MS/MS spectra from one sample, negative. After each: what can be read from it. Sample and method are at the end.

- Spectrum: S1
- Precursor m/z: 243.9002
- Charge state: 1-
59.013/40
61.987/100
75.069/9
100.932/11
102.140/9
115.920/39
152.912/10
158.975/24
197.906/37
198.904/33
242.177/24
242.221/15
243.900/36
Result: Likely inorganic or metal-containing ion. Retention 15.0 min. CE 24.

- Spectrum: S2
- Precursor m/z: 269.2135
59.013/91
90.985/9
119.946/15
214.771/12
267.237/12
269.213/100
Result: Best ion formula, uncertain: C16H29O3-. The spectrum may be mixed. Retention 15.0 min. CE 24.

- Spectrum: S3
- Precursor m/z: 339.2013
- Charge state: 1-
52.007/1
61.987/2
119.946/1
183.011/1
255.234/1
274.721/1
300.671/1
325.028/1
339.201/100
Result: Best ion formula, uncertain: C19H31O3S-. A better scan would help confirm this. Retention 15.0 min. CE 24.

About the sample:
Source: Homo sapiens
Instrument: Thermo Q Exactive Orbitrap
Preparation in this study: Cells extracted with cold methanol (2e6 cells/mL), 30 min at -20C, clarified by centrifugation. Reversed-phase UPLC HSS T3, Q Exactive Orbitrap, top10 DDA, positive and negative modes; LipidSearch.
Strain: mobilized peripheral blood CD34+ cells
Material: cultured cells
Sample metadata: chromatography: Reversed phase; ACQUITY UPLC HSS T3 (150 x 2.1mm,1.8um); group: mPB-CD34+
Data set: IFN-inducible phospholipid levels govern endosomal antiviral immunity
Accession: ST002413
